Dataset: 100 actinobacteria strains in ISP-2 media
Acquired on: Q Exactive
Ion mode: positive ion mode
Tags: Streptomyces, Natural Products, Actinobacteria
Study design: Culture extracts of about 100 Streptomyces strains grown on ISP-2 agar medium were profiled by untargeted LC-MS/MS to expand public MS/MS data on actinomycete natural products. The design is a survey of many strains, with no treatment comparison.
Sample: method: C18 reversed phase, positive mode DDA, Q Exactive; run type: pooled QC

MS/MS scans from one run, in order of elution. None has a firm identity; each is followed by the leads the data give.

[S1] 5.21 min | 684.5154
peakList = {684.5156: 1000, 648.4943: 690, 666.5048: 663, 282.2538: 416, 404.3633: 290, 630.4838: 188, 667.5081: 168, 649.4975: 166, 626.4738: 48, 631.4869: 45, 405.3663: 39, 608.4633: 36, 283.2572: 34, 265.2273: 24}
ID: Precursor loses H2O to 666.5048, 2 H2O to 648.4943, 3 H2O to 630.4838.

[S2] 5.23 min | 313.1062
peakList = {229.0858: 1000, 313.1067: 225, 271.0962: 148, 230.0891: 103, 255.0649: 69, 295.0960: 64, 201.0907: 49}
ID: C18H17O5+; most likely C18H16O5 as [M+H]+. No structure assigned. Estimated probability 0.89.
Annotated peaks: 201.0907 C13H13O2+; 229.0858 C14H13O3+ (loss of C4H4O2); 255.0649 C15H11O4+ (loss of C3H6O); 271.0962 C16H15O4+ (loss of C2H2O); 295.0960 C18H15O4+ (loss of H2O); 313.1067 C18H17O5+ (precursor)
Possible structures for C18H16O5 [M+H]+ (probability): Phaeochromycin C, CCCc1cc(=O)c2c(Cc3cc(O)cc(=O)o3)cccc2o1, p=26%; Phaeochromycin A, CCCc1cc(O)c2c(O)cccc2c1-c1cc(O)cc(=O)o1, p=25%; 2,6-diacetyl-8,9b-dimethyldibenzofuran-1,3-dione, CC(=O)c1cc(C)cc2c1OC1=CC(=O)C(C(C)=O)C(=O)C12C, p=5%; not listed, p=44%

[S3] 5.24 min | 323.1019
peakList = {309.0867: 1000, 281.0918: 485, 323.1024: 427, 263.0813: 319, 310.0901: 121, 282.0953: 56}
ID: Tentatively COC(=O)c1cc2c([nH]c3ccccc32)c(-c2ccc(CO)o2)n1 (C18H14N2O4, [M+H]+). Estimated probability 0.63.
Annotated peaks: 263.0813 C16H11N2O2+ (loss of C2H4O2); 281.0918 C16H13N2O3+ (loss of C2H2O); 309.0867 C17H13N2O4+ (loss of CH2); 323.1024 C18H15N2O4+ (precursor)
Possible structures for C18H14N2O4 [M+H]+ (probability): COC(=O)c1cc2c([nH]c3ccccc32)c(-c2ccc(CO)o2)n1, p=63%; not listed, p=37%

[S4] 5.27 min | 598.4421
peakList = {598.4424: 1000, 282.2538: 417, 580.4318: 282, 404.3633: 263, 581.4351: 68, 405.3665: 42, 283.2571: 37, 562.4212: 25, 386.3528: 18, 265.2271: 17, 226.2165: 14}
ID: C32H60N3O7+; most likely C32H59N3O7 as [M+H]+. No structure assigned. Estimated probability 0.74.
Annotated peaks: 265.2271 C16H29N2O+; 282.2538 C16H32N3O+; 386.3528 C25H44N3+; 404.3633 C25H46N3O+; 562.4212 C32H56N3O5+ (loss of 2 H2O); 580.4318 C32H58N3O6+ (loss of H2O); 598.4424 C32H60N3O7+ (precursor)

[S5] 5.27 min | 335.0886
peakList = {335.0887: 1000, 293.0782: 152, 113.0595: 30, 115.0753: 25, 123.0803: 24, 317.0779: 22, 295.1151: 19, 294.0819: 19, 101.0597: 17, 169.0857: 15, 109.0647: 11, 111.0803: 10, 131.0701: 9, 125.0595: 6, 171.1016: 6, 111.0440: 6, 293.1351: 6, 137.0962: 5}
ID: C18H16NaO5+; most likely C18H16O5 as [M+Na]+. No structure assigned. Estimated probability 0.87.
Annotated peaks: 101.0597 C5H9O2+; 109.0647 C7H9O+; 111.0803 C7H11O+; 113.0595 C6H9O2+; 115.0753 C6H11O2+; 123.0803 C8H11O+; 125.0595 C7H9O2+; 131.0701 C6H11O3+; 293.0782 C16H14NaO4+ (loss of C2H2O); 317.0779 C18H14NaO4+ (loss of H2O); 335.0887 C18H16NaO5+ (precursor)

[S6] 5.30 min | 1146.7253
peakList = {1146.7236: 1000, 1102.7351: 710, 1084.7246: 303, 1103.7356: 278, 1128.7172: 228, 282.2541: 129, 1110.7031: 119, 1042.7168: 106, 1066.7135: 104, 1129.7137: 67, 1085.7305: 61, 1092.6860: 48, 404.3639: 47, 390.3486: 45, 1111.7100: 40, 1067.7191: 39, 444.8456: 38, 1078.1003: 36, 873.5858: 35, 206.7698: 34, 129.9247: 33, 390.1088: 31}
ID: Precursor loses H2O to 1128.7172, 2 H2O to 1110.7031, CO2 to 1102.7351.

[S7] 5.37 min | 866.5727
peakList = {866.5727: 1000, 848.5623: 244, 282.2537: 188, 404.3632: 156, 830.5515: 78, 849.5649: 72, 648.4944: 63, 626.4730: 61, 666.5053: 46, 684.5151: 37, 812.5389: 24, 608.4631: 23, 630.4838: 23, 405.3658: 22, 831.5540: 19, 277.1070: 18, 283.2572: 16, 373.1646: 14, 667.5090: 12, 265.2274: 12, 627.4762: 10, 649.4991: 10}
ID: Precursor loses H2O to 848.5623, 2 H2O to 830.5515.

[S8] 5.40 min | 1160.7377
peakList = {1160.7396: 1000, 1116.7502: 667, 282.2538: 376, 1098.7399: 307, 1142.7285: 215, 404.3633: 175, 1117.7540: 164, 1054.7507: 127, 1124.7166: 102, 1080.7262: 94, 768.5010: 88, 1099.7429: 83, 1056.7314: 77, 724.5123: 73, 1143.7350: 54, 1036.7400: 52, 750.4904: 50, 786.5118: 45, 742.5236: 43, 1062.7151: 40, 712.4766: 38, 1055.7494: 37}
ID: Ion formula probably C59H106N3O19+. This ion alone may not settle the call. Estimated probability 0.75.
Annotated peaks: 282.2538 C16H32N3O+; 404.3633 C25H46N3O+; 712.4766 C37H66N3O10+; 724.5123 C39H70N3O9+; 750.4904 C40H68N3O10+; 768.5010 C40H70N3O11+; 786.5118 C40H72N3O12+; 1036.7400 C57H102N3O13+; 1054.7507 C57H104N3O14+; 1056.7314 C56H102N3O15+; 1098.7399 C58H104N3O16+ (loss of CH2O3); 1116.7502 C58H106N3O17+ (loss of CO2); 1124.7166 C59H102N3O17+ (loss of 2 H2O); 1142.7285 C59H104N3O18+ (loss of H2O); 1160.7396 C59H106N3O19+ (precursor)

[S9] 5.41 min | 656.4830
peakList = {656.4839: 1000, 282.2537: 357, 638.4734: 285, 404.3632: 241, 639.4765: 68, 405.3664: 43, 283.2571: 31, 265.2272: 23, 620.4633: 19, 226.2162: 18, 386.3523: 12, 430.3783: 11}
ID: Ion formula probably C35H66N3O8+. Estimated probability 0.53.
Annotated peaks: 226.2162 C14H28NO+; 265.2272 C16H29N2O+; 282.2537 C16H32N3O+; 404.3632 C25H46N3O+; 620.4633 C35H62N3O6+ (loss of 2 H2O); 638.4734 C35H64N3O7+ (loss of H2O); 656.4839 C35H66N3O8+ (precursor)

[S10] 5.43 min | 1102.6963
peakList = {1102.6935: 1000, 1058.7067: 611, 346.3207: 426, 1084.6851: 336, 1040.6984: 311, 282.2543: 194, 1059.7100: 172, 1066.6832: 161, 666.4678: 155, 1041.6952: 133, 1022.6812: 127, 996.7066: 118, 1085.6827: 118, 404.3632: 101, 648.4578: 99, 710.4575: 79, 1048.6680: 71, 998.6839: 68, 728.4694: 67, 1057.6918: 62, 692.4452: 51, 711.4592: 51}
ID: C56H100N3O18+; most likely C56H99N3O18 as [M+H]+. No structure assigned. This scan alone may not settle the call. Estimated probability 0.78.
Annotated peaks: 282.2543 C16H32N3O+; 346.3207 C22H40N3+; 404.3632 C25H46N3O+; 648.4578 C36H62N3O7+; 666.4678 C36H64N3O8+; 710.4575 C37H64N3O10+; 728.4694 C37H66N3O11+; 996.7066 C54H98N3O13+; 1022.6812 C52H98N2O17+•; 1040.6984 C55H98N3O15+ (loss of CH2O3); 1048.6680 C56H94N3O15+ (loss of 3 H2O); 1058.7067 C55H100N3O16+ (loss of CO2); 1084.6851 C56H98N3O17+ (loss of H2O); 1102.6935 C56H100N3O18+ (precursor)

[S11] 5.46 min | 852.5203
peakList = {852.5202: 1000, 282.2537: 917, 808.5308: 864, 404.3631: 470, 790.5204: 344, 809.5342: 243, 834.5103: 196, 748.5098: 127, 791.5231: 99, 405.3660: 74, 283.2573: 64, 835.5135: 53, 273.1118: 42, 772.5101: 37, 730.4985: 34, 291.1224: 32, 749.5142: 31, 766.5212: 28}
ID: Precursor loses H2O to 834.5103, CO2 to 808.5308.

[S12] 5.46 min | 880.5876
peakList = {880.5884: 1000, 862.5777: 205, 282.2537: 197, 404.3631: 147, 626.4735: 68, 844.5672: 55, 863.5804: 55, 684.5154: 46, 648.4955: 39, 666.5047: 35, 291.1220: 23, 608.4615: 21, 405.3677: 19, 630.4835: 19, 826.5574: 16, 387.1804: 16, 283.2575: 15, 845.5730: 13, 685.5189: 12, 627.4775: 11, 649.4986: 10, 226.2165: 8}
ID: Precursor loses H2O to 862.5777, 2 H2O to 844.5672.

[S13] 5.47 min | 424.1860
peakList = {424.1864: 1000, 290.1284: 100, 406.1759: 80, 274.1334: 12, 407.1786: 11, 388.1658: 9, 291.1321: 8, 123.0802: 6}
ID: Ion formula probably C23H26N3O5+. Estimated probability 0.66.
Annotated peaks: 123.0802 C8H11O+; 274.1334 C18H16N3+; 290.1284 C18H16N3O+; 388.1658 C23H22N3O3+ (loss of 2 H2O); 406.1759 C23H24N3O4+ (loss of H2O); 424.1864 C23H26N3O5+ (precursor)

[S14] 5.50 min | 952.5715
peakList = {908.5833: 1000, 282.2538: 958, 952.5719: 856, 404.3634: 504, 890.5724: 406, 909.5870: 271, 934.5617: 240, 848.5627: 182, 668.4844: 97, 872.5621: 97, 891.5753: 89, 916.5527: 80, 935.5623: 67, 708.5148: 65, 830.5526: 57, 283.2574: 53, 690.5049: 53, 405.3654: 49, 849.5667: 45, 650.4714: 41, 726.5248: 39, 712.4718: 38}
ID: Precursor loses H2O to 934.5617, CO2 to 908.5833.

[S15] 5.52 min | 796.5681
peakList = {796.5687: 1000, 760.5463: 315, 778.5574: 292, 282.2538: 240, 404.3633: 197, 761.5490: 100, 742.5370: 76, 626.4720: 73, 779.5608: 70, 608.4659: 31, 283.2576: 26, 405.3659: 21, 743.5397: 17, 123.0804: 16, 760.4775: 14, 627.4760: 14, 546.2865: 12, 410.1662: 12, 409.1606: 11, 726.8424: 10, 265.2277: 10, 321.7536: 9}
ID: Precursor loses H2O to 778.5574, 2 H2O to 760.5463, 3 H2O to 742.5370. Small ions: 123.0804 C8H11O+.
